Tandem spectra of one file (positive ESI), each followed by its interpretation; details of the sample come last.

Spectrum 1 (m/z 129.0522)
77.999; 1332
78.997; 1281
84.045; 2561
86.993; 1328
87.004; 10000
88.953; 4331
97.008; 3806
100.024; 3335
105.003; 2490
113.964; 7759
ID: Ion formula probably C4H10NaO3+. Another ion of the same compound would help confirm this. Some main peaks are unassigned, so the spectrum may be mixed. Retention time: 596 s.

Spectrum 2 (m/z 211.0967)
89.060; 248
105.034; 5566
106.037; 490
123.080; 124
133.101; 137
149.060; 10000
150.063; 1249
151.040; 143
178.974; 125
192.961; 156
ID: [M+H]+ of C11H14O4; a weak lead is 2-(2-Hydroxyethoxy)ethyl benzoate, O=C(OCCOCCO)c1ccccc1 or something close to it. Confidence 0.52. Retention time: 595 s.
Peak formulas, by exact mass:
- 105.034 C7H5O+
- 149.060 C9H9O2+
Possible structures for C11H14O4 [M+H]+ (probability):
- 0.44 2-(2-Hydroxyethoxy)ethyl benzoate, O=C(OCCOCCO)c1ccccc1
- 0.56 none of these

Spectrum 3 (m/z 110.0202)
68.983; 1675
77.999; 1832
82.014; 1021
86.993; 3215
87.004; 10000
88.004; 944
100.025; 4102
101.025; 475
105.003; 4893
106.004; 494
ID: Probably not a sample metabolite as such: magnesium adduct ion, MgC2H4N3O+. Confidence 0.65. Retention time: 596 s.

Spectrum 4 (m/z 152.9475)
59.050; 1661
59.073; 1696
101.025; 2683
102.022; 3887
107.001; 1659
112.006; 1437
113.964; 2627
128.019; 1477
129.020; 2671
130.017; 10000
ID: No formula scored well. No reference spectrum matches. Retention time: 595 s.

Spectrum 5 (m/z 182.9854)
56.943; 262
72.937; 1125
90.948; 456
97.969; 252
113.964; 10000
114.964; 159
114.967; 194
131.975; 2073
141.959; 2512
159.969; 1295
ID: Likely inorganic or metal-containing ion. Confidence 0.80. Retention time: 591 s.

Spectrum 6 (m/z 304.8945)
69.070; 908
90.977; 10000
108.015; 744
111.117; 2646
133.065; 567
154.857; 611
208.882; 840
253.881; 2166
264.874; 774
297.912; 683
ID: Likely inorganic or metal-containing ion. Confidence 0.80. Retention time: 594 s.

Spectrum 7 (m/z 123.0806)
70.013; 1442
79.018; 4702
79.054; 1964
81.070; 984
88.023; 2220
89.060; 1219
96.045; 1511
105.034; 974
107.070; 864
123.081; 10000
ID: Likely formula C8H10O ([M+H]+, ion C8H11O+). Retention time: 591 s.

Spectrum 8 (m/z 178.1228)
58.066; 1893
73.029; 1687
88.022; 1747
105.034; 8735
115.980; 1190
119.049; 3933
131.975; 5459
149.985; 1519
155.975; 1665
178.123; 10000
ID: Ion formula probably C11H16NO+. Retention time: 595 s.

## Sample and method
Acquired on: Q Exactive
Run type: pooled QC
Method: C18 positive mode DDA Q Exactive
Title: Maternal Infant Mouse Antibiotics
